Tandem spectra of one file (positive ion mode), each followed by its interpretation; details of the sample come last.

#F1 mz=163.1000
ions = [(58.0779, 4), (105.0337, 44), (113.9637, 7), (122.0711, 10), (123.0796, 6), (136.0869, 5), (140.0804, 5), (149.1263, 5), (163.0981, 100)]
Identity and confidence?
Ion C8H11N4+, likely [M+H]+ of C8H10N4; structure open. RT 10.6 min.

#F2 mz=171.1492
ions = [(72.0447, 73, "C3H6NO+ loss of C6H13N"), (73.9372, 6), (83.0857, 8, "C6H11+ loss of C3H8N2O"), (87.9770, 10), (89.0710, 94, "C3H9N2O+ loss of C6H10"), (107.0644, 6), (116.9719, 11), (171.1494, 100, "C9H19N2O+ precursor")]
What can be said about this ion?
Ion C9H19N2O+, likely [M+H]+ of C9H18N2O; structure open. RT 10.7 min.
Structure candidates for C9H18N2O [M+H]+, most likely first: 3-Cyclohexyl-1,1-dimethylurea, CN(C)C(=O)NC1CCCCC1, p=19%; other, p=81%

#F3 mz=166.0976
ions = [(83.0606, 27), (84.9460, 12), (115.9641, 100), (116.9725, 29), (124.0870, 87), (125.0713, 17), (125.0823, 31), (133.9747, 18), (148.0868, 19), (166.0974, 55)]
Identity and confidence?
Composition C8H12N3O+; not identified further. This scan alone may not settle the call. RT 10.8 min.

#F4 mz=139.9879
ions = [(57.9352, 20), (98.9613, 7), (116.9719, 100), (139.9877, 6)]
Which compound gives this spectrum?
Likely inorganic or metal-containing ion. RT 10.8 min.

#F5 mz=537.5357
ions = [(244.0820, 4), (281.2939, 33), (282.2786, 100, "C18H36NO+"), (299.3045, 20)]
What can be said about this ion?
Likely N-[2-(hexadecanoylamino)ethyl]hexadecanamide, CCCCCCCCCCCCCCCC(=O)NCCNC(=O)CCCCCCCCCCCCCCC or a close isomer (C34H68N2O2, [M+H]+). Class: Fatty Acyls. RT 10.9 min.
Structure candidates for C34H68N2O2 [M+H]+, most likely first: N-[2-(hexadecanoylamino)ethyl]hexadecanamide, CCCCCCCCCCCCCCCC(=O)NCCNC(=O)CCCCCCCCCCCCCCC, p=73%; 2-hexyl-N-[2-(2-hexyldecanoylamino)ethyl]decanamide, CCCCCCCCC(CCCCCC)C(=O)NCCNC(=O)C(CCCCCC)CCCCCCCC, p=4%; other, p=23%

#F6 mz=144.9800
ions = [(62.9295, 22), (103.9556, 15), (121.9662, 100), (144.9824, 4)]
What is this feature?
Likely inorganic or metal-containing ion. This scan alone may not settle the call. RT 11.0 min.

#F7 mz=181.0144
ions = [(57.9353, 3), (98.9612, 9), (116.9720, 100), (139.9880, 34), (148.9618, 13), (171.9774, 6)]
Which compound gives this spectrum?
Likely inorganic or metal-containing ion. RT 11.1 min.

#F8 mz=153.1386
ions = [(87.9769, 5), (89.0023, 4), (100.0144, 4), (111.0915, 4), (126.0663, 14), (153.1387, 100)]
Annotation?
Ion formula probably C9H17N2+. This scan alone may not settle the call. RT 11.1 min.

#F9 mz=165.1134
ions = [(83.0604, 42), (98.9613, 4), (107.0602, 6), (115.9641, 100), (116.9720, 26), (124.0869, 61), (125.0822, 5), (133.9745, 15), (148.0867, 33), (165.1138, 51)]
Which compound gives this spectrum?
Ion formula probably C8H13N4+. RT 11.1 min.

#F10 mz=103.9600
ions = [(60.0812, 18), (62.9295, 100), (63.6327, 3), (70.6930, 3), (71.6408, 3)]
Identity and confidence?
Likely inorganic or metal-containing ion. This scan alone may not settle the call. RT 11.2 min.

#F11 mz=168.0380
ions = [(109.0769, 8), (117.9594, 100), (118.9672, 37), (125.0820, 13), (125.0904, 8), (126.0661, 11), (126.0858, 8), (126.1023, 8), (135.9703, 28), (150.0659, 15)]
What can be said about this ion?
No confident formula. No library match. RT 11.2 min.

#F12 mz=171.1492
ions = [(53.9883, 4), (70.9571, 5), (72.0446, 51, "C3H6NO+ loss of C6H13N"), (83.0857, 13, "C6H11+ loss of C3H8N2O"), (87.9772, 11), (89.0710, 71, "C3H9N2O+ loss of C6H10"), (116.9720, 10), (171.1495, 100, "C9H19N2O+ precursor")]
Best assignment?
Ion C9H19N2O+, likely [M+H]+ of C9H18N2O; structure open. RT 11.2 min.
Structure candidates for C9H18N2O [M+H]+, most likely first: 3-Cyclohexyl-1,1-dimethylurea, CN(C)C(=O)NC1CCCCC1, p=19%; other, p=81%

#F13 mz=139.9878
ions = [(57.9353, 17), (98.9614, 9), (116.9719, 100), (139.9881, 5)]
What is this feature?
Likely inorganic or metal-containing ion. RT 11.3 min.

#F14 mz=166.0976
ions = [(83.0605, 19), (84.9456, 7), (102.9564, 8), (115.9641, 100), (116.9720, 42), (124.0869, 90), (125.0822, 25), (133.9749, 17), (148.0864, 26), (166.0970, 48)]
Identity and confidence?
Composition C8H12N3O+; not identified further. This scan alone may not settle the call. RT 11.3 min.

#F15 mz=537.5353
ions = [(281.2953, 33, "C18H37N2+"), (282.2787, 100, "C18H36NO+"), (299.3056, 24, "C18H39N2O+")]
Identity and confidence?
Likely N-[2-(hexadecanoylamino)ethyl]hexadecanamide, CCCCCCCCCCCCCCCC(=O)NCCNC(=O)CCCCCCCCCCCCCCC or a close isomer (C34H68N2O2, [M+H]+). Class: Fatty Acyls. RT 11.4 min.
Structure candidates for C34H68N2O2 [M+H]+, most likely first: N-[2-(hexadecanoylamino)ethyl]hexadecanamide, CCCCCCCCCCCCCCCC(=O)NCCNC(=O)CCCCCCCCCCCCCCC, p=73%; 2-hexyl-N-[2-(2-hexyldecanoylamino)ethyl]decanamide, CCCCCCCCC(CCCCCC)C(=O)NCCNC(=O)C(CCCCCC)CCCCCCCC, p=4%; other, p=23%

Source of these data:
Organism: Mus musculus
MS platform: Q Exactive
Study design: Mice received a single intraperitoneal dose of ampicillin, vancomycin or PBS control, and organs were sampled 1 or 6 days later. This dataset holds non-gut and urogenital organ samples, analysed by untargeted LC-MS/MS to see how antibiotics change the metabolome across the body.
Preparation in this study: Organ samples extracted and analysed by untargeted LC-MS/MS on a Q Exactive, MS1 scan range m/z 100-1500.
Material: blood
Sex: female
Data set: ABX 3D Mouse Plates 22-28
Keywords: 3DMouse
